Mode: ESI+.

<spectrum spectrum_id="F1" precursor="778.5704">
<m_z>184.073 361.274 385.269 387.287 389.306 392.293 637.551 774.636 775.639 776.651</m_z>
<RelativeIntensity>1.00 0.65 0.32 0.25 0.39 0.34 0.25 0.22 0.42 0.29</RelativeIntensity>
<annotation>"" "C23H37O3+" "" "C25H39O3+" "C25H41O3+" "" "" "" "" ""</annotation>
</spectrum>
Best ion formula, uncertain: C45H81NO7P+. (p = 0.58). Retention time: 393 s.

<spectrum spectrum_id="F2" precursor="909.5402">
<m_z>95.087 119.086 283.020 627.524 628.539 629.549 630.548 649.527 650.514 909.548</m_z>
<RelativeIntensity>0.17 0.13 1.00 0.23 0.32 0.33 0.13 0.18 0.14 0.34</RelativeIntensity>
<annotation>"" "C9H11+" "" "" "" "" "" "" "" "C47H83NaO13P+ precursor"</annotation>
</spectrum>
A weak lead: PI 38:4, C47H83O13P, [M+Na]+. (p = 0.58). Retention time: 394 s.

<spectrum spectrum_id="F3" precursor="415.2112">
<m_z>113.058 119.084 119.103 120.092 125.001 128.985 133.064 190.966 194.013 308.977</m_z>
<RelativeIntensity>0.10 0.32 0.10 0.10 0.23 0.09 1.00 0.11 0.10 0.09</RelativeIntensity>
<annotation>"C6H9O2+" "C9H11+" "" "" "" "" "C9H9O+" "" "" ""</annotation>
</spectrum>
Best ion formula, uncertain: C24H31O6+. (p = 0.78). Retention time: 400 s.
Possible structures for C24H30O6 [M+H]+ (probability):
15% Dimethyldibenzylidene sorbitol, Cc1ccc(C2OC3COC(c4ccc(C)c(C)c4)OC3C(C(O)CO)O2)cc1C
7% CCc1ccc(C2OC3COC(c4ccc(CC)cc4)OC3C(C(O)CO)O2)cc1
78% something else

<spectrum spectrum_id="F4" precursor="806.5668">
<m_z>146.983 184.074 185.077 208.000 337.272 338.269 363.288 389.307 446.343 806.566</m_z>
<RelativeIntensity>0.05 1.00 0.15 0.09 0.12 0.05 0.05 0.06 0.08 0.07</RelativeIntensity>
<annotation>"C4H4O4P+" "" "" "C5H7NO6P+" "C21H37O3+" "C20H36NO3+" "C23H39O3+" "" "" "C46H81NO8P+ precursor"</annotation>
</spectrum>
C46H81NO8P+; most likely C46H80NO8P as [M+H]+. No structure assigned. Likely class: Glycerophospholipids. (p = 0.81). Retention time: 415 s.

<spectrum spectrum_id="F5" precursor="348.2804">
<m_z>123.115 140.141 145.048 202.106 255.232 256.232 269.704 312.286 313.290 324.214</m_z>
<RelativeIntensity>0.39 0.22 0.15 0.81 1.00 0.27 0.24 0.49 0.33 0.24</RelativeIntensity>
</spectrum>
Not annotated. Retention time: 415 s.

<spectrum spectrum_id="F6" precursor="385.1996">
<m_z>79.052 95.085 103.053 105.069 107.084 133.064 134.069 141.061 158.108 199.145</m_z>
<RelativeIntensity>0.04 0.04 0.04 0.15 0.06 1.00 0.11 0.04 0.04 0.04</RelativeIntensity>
<annotation>"" "" "" "C8H9+" "C8H11+" "C9H9O+" "" "" "" ""</annotation>
</spectrum>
Best ion formula, uncertain: C23H29O5+. (p = 0.64). Retention time: 417 s.

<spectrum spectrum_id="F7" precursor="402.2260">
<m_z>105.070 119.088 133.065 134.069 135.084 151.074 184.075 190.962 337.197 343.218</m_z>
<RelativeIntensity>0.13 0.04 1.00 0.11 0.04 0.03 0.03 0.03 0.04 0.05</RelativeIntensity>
<annotation>"C8H9+" "" "C9H9O+" "" "" "" "" "" "C19H29O5+ loss of C4H3N" ""</annotation>
</spectrum>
Best ion formula, uncertain: C23H32NO5+. This spectrum alone may not be enough to confirm it. (p = 0.56). Retention time: 417 s.
Possible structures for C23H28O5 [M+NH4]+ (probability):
11% C=C(C)C(=O)OCCOc1ccc(C(C)(C)c2ccc(OCCO)cc2)cc1 (in silico)
89% something else

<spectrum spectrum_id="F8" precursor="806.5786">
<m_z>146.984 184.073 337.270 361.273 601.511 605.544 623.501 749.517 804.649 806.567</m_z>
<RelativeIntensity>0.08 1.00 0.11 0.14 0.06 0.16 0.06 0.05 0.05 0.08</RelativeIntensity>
<annotation>"" "" "C21H37O3+" "C23H37O3+" "" "" "" "C42H79KO6P+ loss of C3H7N" "" ""</annotation>
</spectrum>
Best ion formula, uncertain: C45H86KNO6P+. This ion alone may not settle the call. (p = 0.71). Retention time: 420 s.

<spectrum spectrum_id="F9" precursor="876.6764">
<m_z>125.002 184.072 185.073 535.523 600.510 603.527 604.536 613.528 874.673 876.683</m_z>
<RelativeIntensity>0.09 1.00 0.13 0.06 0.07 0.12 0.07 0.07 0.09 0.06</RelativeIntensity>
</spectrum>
Best ion formula, uncertain: C50H96NNaO7P+. This ion alone may not settle the call. (p = 0.70). Retention time: 423 s.

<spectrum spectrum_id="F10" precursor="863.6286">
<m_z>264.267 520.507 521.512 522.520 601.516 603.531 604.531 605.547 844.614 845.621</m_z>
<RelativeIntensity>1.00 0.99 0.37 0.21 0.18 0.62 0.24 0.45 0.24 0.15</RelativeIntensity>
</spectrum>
Probably Hex2Cer 34:1;O2, C46H87NO13, as [M+H]+. What was isolated is the M+1 isotope of that ion. (p = 0.81). Retention time: 428 s.

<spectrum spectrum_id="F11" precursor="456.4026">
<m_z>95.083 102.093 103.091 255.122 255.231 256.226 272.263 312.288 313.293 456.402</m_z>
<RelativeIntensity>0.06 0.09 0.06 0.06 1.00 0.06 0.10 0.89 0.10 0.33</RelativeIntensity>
<annotation>"" "" "" "" "C16H31O2+" "C15H30NO2+" "" "C19H38NO2+ loss of C8H16O2" "" "C27H54NO4+ precursor"</annotation>
</spectrum>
Best ion formula, uncertain: C27H54NO4+. A better scan would help confirm this. (p = 0.70). Retention time: 438 s.

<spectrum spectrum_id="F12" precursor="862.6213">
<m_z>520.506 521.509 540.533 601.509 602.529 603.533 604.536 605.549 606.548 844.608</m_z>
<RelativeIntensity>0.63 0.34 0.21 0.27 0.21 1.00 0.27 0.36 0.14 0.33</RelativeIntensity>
<annotation>"C34H66NO2+" "" "C34H70NO3+" "" "C35H72NO6+" "C39H71O4+" "" "C39H73O4+" "C38H72NO4+" "C46H86NO12+ loss of H2O"</annotation>
</spectrum>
Probably Hex2Cer 34:1;O2, C46H87NO13, as [M+H]+. (p = 0.89). Retention time: 438 s.

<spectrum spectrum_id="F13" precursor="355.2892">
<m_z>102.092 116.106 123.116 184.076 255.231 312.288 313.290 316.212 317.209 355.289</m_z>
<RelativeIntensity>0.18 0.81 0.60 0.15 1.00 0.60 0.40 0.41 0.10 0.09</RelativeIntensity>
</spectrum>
Low-mass fragments fit 102.092 C5H12NO+. Retention time: 446 s.

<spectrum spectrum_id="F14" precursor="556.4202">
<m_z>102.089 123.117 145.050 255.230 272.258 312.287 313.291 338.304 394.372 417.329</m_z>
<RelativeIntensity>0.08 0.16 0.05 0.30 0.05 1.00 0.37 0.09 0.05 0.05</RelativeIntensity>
<annotation>"" "C9H15+" "C6H9O4+" "C16H31O2+" "C16H34NO2+" "C19H38NO2+" "" "C21H40NO2+" "" ""</annotation>
</spectrum>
C31H58NO7+; most likely C31H57NO7 as [M+H]+. No structure assigned. A better scan would help confirm this. (p = 0.74). Retention time: 446 s.
Possible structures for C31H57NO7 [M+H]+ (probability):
13% CCCCCCCCCCCCCC(=O)OCCN1C(C)(C)CC(OC(=O)CCC(=O)OCCO)CC1(C)C (in silico)
87% something else

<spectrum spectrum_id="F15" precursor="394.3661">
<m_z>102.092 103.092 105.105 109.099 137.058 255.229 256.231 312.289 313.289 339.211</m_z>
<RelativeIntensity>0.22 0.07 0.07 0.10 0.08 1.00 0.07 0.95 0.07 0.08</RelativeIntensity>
<annotation>"C5H12NO+" "" "" "" "C8H9O2+" "" "" "C19H38NO2+ loss of C6H10" "C23H37+ loss of C2H11NO2" ""</annotation>
</spectrum>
Best ion formula, uncertain: C25H48NO2+. A better scan would help confirm this. (p = 0.88). Retention time: 475 s.

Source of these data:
Sample origin: Homo sapiens
Instrument: maXis
Sample metadata: clinical group: cystic fibrosis; extract: ethyl acetate and methanol; method: Bruker maXis Impact II, C18 reversed-phase LC-MS/MS; material: sputum
Dataset: Longitudinal CF Sputum Samples
